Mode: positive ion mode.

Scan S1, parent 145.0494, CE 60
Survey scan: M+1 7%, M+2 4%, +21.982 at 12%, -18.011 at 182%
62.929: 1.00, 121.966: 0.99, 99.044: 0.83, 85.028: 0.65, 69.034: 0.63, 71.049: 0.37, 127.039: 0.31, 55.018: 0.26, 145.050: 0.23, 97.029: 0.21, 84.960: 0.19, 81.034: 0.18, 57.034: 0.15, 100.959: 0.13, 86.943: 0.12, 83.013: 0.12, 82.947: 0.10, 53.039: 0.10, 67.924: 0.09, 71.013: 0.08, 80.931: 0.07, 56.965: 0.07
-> Composition C6H9O4+; not identified further. (p = 1.00). Eluted at 4.2 min.
Peaks: 53.039 C4H5+ | 55.018 C3H3O+ | 57.034 C3H5O+ | 69.034 C4H5O+ | 71.013 C3H3O2+ | 71.049 C4H7O+ | 81.034 C5H5O+ | 83.013 C4H3O2+ | 85.028 C4H5O2+ | 97.029 C5H5O2+ | 99.044 C5H7O2+ | 127.039 C6H7O3+ | 145.050 C6H9O4+ precursor

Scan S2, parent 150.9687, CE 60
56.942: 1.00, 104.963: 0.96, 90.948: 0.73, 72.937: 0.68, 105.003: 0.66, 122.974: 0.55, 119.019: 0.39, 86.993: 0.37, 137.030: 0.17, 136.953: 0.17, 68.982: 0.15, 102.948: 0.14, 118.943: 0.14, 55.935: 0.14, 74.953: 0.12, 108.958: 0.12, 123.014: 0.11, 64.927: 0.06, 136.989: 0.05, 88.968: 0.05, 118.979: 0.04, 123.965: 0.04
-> Neutral losses: CO to 122.974, CH2O2 to 104.963, C2H4O2 to 90.948. No formula scored well. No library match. The spectrum may be mixed. Eluted at 4.2 min.

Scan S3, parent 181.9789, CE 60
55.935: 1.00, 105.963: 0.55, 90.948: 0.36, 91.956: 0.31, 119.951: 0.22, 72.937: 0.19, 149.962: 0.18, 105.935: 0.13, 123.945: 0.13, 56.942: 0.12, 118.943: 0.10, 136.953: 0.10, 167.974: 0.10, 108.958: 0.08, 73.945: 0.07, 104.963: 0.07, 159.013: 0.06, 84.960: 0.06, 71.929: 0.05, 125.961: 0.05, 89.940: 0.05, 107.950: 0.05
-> Reads as inorganic or metal-containing ion. (p = 0.80) The spectrum may be mixed. Eluted at 4.2 min.

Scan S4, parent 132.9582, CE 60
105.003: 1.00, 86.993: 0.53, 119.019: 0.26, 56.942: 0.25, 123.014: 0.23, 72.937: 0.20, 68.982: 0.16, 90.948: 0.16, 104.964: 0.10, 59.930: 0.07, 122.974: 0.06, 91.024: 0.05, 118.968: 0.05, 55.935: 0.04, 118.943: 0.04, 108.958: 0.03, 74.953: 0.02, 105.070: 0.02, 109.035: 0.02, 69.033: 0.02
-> No formula scored well. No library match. The spectrum may be mixed. Eluted at 4.2 min.

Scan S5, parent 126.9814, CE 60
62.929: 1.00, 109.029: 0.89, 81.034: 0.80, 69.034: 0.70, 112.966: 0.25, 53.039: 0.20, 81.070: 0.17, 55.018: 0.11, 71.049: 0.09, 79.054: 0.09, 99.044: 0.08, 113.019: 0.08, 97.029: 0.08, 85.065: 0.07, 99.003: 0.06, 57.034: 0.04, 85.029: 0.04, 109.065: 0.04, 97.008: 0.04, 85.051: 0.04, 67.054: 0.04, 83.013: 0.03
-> Probably not a sample metabolite as such: copper adduct ion, CuC2H8O2+. This scan alone may not settle the call. (p = 0.85) The spectrum may be mixed. Eluted at 4.2 min.

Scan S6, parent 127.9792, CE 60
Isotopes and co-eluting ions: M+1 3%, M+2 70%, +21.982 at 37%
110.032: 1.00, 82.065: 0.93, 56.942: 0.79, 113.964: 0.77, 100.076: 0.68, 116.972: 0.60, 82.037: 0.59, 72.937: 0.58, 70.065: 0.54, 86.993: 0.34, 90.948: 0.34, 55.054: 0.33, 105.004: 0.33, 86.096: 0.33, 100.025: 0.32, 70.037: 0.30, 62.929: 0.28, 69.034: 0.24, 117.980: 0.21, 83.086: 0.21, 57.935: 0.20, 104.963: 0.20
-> No formula scored well. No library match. Eluted at 4.2 min.

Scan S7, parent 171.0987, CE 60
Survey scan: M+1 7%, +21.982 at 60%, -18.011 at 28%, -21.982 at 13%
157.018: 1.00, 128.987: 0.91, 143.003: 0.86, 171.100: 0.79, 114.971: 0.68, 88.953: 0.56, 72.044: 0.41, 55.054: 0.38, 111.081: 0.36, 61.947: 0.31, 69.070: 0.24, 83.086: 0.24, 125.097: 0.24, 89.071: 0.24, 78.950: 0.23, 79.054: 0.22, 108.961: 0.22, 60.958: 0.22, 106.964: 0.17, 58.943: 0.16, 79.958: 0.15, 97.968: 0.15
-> No formula scored well. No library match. Eluted at 4.2 min.

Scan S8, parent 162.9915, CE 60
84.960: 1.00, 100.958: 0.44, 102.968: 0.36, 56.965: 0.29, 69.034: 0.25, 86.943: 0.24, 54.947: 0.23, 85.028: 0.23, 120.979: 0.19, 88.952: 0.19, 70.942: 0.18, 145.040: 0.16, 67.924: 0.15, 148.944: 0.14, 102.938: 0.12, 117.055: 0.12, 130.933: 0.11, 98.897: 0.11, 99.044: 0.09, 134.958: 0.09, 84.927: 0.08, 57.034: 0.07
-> Reads as inorganic or metal-containing ion. (p = 0.80) The spectrum may be mixed. Eluted at 4.2 min.

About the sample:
Mass spectrometer: Thermo Q Exactive Orbitrap
Sample: run type: standard; material: cytokinin standard mix; method: positive mode, data-dependent top5 MS2; chromatography: Reversed phase; ACQUITY UPLC BEH C18 (100 x 2.1mm,1.7um)
Project: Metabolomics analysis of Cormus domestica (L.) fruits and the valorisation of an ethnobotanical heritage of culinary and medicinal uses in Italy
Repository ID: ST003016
